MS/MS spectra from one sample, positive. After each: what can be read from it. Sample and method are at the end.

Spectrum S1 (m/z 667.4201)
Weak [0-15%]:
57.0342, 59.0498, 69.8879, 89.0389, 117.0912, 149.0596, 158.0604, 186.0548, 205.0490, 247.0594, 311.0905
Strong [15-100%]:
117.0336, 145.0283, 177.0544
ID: Ion formula probably C40H59O8+. RT = 575 s.
Peaks: 59.0498 C3H7O+; 89.0389 C7H5+; 117.0336 C8H5O+; 145.0283 C9H5O2+; 149.0596 C9H9O2+; 177.0544 C10H9O3+; 247.0594 C13H11O5+

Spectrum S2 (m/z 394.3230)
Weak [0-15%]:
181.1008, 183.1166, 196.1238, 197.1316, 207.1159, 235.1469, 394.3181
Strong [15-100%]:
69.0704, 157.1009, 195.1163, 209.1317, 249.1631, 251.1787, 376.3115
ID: Low-mass fragments fit 157.1009 C12H13+, 69.0704 C5H9+. RT = 579 s

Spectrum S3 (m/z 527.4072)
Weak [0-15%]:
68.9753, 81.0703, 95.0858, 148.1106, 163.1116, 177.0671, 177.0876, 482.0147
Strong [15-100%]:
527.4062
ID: Low-mass fragments fit 163.1116 C11H15O+, 95.0858 C7H11+, 81.0703 C6H9+. RT = 580 s

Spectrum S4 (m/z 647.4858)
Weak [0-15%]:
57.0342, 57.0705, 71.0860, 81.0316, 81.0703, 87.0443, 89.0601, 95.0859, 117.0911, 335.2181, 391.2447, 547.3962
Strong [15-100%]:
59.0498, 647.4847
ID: Ion formula probably C37H68NaO7+. Another ion of the same compound would help confirm this. RT = 582 s.
Peaks: 57.0342 C3H5O+; 57.0705 C4H9+; 59.0498 C3H7O+; 71.0860 C5H11+; 81.0316 C3H6NaO+; 81.0703 C6H9+; 87.0443 C4H7O2+; 95.0859 C7H11+; 117.0911 C6H13O2+; 391.2447 C21H36NaO5+; 547.3962 C31H56NaO6+; 647.4847 C37H68NaO7+ (precursor)

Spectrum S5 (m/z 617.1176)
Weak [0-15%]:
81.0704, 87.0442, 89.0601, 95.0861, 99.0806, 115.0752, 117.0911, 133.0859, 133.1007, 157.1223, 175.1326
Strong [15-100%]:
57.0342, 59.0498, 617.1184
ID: Low-mass fragments fit 117.0911 C6H13O2+, 115.0752 C6H11O2+, 95.0861 C7H11+, 89.0601 C4H9O2+, 87.0442 C4H7O2+, 59.0498 C3H7O+, 57.0342 C3H5O+. RT = 583 s

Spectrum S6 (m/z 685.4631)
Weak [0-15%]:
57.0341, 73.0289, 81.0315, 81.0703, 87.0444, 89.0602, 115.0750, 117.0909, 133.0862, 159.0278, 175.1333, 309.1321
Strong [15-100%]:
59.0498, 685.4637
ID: Likely formula C39H66O8 ([M+Na]+, ion C39H66NaO8+). Another ion of the same compound would help confirm this. RT = 583 s.
Peaks: 57.0341 C3H5O+; 59.0498 C3H7O+; 73.0289 C3H5O2+; 81.0315 C3H6NaO+; 81.0703 C6H9+; 87.0444 C4H7O2+; 115.0750 C6H11O2+; 117.0909 C6H13O2+; 175.1333 C9H19O3+; 309.1321 C14H22NaO6+; 685.4637 C39H66NaO8+ (precursor)

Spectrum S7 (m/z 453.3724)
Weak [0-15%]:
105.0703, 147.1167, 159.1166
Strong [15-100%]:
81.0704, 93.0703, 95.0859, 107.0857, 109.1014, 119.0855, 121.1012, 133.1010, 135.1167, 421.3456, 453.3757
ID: The ion is C31H49O2+. A better scan would help confirm this. RT = 586 s.
Peaks: 81.0704 C6H9+; 93.0703 C7H9+; 95.0859 C7H11+; 105.0703 C8H9+; 107.0857 C8H11+; 109.1014 C8H13+; 119.0855 C9H11+; 121.1012 C9H13+; 133.1010 C10H13+; 135.1167 C10H15+; 147.1167 C11H15+; 159.1166 C12H15+; 421.3456 C30H45O+ (loss of CH4O); 453.3757 C31H49O2+ (precursor)

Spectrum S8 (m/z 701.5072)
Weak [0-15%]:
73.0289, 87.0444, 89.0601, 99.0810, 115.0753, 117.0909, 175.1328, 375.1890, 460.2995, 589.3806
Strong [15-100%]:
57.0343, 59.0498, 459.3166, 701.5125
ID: Low-mass fragments fit 117.0909 C6H13O2+, 115.0753 C6H11O2+, 99.0810 C6H11O+, 89.0601 C4H9O2+, 87.0444 C4H7O2+, 73.0289 C3H5O2+, 59.0498 C3H7O+. RT = 588 s

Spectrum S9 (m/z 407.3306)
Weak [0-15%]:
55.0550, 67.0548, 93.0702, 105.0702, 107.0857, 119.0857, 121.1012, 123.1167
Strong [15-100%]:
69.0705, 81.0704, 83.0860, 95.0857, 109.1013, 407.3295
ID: Ion formula probably C29H43O+. A better scan would help confirm this. RT = 600 s.
Chance of each structure for C29H42O [M+H]+: CCC(C=CC(C)C1CCC2C3C=CC4=CC(=O)C=CC4(C)C3CCC12C)C(C)C, p=0.15; not listed, p=0.85
Peaks: 55.0550 C4H7+; 67.0548 C5H7+; 69.0705 C5H9+; 81.0704 C6H9+; 83.0860 C6H11+; 93.0702 C7H9+; 95.0857 C7H11+; 105.0702 C8H9+; 107.0857 C8H11+; 109.1013 C8H13+; 119.0857 C9H11+; 121.1012 C9H13+; 123.1167 C9H15+; 407.3295 C29H43O+ (precursor)

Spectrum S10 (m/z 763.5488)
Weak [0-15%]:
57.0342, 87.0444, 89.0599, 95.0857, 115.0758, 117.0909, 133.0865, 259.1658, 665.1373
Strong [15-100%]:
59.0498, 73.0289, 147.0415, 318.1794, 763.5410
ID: Low-mass fragments fit 117.0909 C6H13O2+, 89.0599 C4H9O2+, 87.0444 C4H7O2+, 73.0289 C3H5O2+, 59.0498 C3H7O+. RT = 601 s

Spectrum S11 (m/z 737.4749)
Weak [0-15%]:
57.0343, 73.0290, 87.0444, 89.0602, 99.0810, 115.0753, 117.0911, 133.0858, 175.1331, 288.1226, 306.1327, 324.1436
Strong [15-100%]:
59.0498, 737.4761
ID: Likely formula C46H66O6 ([M+Na]+, ion C46H66NaO6+). Another ion of the same compound would help confirm this. RT = 611 s.
Peaks: 57.0343 C3H5O+; 59.0498 C3H7O+; 73.0290 C3H5O2+; 87.0444 C4H7O2+; 99.0810 C6H11O+; 117.0911 C6H13O2+; 175.1331 C9H19O3+; 737.4761 C46H66NaO6+ (precursor)

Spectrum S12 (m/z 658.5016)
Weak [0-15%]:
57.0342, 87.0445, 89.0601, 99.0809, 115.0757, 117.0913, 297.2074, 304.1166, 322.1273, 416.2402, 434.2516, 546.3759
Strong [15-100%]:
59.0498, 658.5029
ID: Low-mass fragments fit 117.0913 C6H13O2+, 115.0757 C6H11O2+, 99.0809 C6H11O+, 89.0601 C4H9O2+, 87.0445 C4H7O2+, 59.0498 C3H7O+. RT = 613 s

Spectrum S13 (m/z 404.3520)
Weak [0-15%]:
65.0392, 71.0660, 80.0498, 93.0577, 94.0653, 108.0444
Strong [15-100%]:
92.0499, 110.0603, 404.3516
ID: [M+H]+ of C26H45NO2; a weak lead is pyridin-3-ylmethyl icosanoate, CCCCCCCCCCCCCCCCCCCC(=O)OCc1cccnc1 or something close to it. Likely class: Pyridines and derivatives. RT = 622 s.
Chance of each structure for C26H45NO2 [M+H]+: pyridin-3-ylmethyl icosanoate, CCCCCCCCCCCCCCCCCCCC(=O)OCc1cccnc1, p=0.28; not listed, p=0.72
Peaks: 65.0392 C5H5+; 92.0499 C6H6N+; 93.0577 C6H7N+•; 110.0603 C6H8NO+; 404.3516 C26H46NO2+ (precursor)

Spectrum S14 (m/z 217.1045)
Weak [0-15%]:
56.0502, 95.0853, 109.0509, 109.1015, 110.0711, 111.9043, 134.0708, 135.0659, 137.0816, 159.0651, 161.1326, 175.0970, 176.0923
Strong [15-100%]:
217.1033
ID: Low-mass fragments fit 134.0708 C7H8N3+, 110.0711 C5H8N3+, 109.0509 C4H5N4+. RT = 628 s

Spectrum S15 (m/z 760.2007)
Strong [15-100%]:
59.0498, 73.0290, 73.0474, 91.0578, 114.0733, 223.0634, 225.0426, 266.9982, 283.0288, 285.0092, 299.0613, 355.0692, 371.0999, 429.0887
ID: Reads as siloxane background ion. RT = 631 s

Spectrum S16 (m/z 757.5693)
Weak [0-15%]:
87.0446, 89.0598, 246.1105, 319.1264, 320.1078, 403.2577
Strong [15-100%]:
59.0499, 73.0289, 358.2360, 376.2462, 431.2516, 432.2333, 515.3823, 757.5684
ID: Low-mass fragments fit 89.0598 C4H9O2+, 87.0446 C4H7O2+, 73.0289 C3H5O2+. RT = 632 s

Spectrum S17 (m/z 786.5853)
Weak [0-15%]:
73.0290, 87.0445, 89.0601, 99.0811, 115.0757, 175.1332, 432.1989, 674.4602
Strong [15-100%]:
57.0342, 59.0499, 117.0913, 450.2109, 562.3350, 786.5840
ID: Low-mass fragments fit 117.0913 C6H13O2+, 115.0757 C6H11O2+, 99.0811 C6H11O+, 89.0601 C4H9O2+, 87.0445 C4H7O2+, 73.0290 C3H5O2+, 59.0499 C3H7O+, 57.0342 C3H5O+. RT = 640 s

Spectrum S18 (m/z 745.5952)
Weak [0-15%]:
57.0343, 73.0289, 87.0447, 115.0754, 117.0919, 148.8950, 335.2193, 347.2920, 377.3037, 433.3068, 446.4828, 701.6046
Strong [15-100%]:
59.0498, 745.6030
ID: Neutral losses: CO2 to 701.6046. Low-mass fragments fit 115.0754 C6H11O2+, 87.0447 C4H7O2+, 73.0289 C3H5O2+, 59.0498 C3H7O+. Formula candidates: C41H81N2O9+, score 0.11. RT = 641 s

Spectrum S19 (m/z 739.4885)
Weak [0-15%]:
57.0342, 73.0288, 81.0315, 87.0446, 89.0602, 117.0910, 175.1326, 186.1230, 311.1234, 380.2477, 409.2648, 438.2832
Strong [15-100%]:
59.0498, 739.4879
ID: Low-mass fragments fit 117.0910 C6H13O2+, 89.0602 C4H9O2+, 87.0446 C4H7O2+, 73.0288 C3H5O2+, 59.0498 C3H7O+. RT = 642 s

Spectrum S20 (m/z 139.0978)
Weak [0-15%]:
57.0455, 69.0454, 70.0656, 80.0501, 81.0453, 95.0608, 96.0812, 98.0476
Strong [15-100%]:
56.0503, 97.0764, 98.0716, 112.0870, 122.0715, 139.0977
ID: Neutral losses: NH3 to 122.0715, HCN to 112.0870. Low-mass fragments fit 122.0715 C6H8N3+, 112.0870 C5H10N3+, 98.0716 C4H8N3+, 97.0764 C5H9N2+, 96.0812 C6H10N+, 95.0608 C5H7N2+, 81.0453 C4H5N2+, 80.0501 C5H6N+, 70.0656 C4H8N+, 69.0454 C3H5N2+. RT = 645 s

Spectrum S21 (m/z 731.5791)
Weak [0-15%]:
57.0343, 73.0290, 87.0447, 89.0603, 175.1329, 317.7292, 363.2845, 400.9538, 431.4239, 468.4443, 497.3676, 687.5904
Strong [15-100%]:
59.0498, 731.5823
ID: Neutral losses: CO2 to 687.5904. Low-mass fragments fit 89.0603 C4H9O2+, 87.0447 C4H7O2+, 73.0290 C3H5O2+, 59.0498 C3H7O+. Formula candidates: C40H79N2O9+, score 0.26. RT = 653 s

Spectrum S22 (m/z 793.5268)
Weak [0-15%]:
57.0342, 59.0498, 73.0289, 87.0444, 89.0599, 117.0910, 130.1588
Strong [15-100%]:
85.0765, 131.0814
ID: Low-mass fragments fit 131.0814 C5H11N2O2+, 85.0765 C4H9N2+, 59.0498 C3H7O+. RT = 656 s

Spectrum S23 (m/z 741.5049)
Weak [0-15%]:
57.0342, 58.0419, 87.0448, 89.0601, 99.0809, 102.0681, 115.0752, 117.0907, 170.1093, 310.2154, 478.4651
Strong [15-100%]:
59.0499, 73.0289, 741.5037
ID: Low-mass fragments fit 115.0752 C6H11O2+, 99.0809 C6H11O+, 89.0601 C4H9O2+, 87.0448 C4H7O2+, 73.0289 C3H5O2+, 59.0499 C3H7O+, 57.0342 C3H5O+. Formula candidates: C43H69N2O8+, score 0.22. RT = 667 s

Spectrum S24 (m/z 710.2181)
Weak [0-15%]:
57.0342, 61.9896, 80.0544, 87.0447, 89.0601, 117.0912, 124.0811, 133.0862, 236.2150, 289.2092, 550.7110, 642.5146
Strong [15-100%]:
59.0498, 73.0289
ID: Low-mass fragments fit 133.0862 C6H13O3+, 117.0912 C6H13O2+, 89.0601 C4H9O2+, 87.0447 C4H7O2+, 73.0289 C3H5O2+, 59.0498 C3H7O+. RT = 685 s

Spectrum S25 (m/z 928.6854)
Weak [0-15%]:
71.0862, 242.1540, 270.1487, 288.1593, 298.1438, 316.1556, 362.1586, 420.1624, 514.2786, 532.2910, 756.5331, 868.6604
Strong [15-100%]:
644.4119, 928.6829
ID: Low-mass fragments fit 71.0862 C5H11+. RT = 690 s

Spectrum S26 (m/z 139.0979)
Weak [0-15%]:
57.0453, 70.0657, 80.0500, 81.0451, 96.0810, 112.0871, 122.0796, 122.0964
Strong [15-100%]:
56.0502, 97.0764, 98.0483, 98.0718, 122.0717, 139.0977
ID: Neutral losses: NH3 to 122.0717, HCN to 112.0871. Low-mass fragments fit 122.0964 C8H12N+, 122.0717 C6H8N3+, 112.0871 C5H10N3+, 97.0764 C5H9N2+, 96.0810 C6H10N+, 81.0451 C4H5N2+, 80.0500 C5H6N+, 70.0657 C4H8N+, 57.0453 C2H5N2+. RT = 702 s

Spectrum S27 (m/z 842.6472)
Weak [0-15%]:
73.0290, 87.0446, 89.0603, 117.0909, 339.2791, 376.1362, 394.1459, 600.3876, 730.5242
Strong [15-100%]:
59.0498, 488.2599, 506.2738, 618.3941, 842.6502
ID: Low-mass fragments fit 117.0909 C6H13O2+, 89.0603 C4H9O2+, 87.0446 C4H7O2+, 73.0290 C3H5O2+, 59.0498 C3H7O+. RT = 705 s

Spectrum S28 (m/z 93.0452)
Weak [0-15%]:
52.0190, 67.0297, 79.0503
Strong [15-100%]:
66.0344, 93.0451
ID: Likely formula C5H4N2 ([M+H]+, ion C5H5N2+). RT = 710 s.
Peaks: 52.0190 C3H2N+ (loss of C2H3N); 66.0344 C4H4N+ (loss of HCN); 93.0451 C5H5N2+ (precursor)

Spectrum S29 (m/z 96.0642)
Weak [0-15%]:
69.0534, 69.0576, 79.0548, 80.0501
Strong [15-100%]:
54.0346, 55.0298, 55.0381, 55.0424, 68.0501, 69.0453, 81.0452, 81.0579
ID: Not annotated. RT = 713 s

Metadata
Acquired on: Q Exactive Plus
Sample metadata: setting: city: Oklahoma City; material: backyard soil; extract: methanol/dichloromethane/ethyl acetate/acetonitrile 1:1:1:1; state: OK; method: C18 reverse phase, positive mode, Q Exactive Plus
Title: Universtiy of Oklahoma USA soils 2019
MassIVE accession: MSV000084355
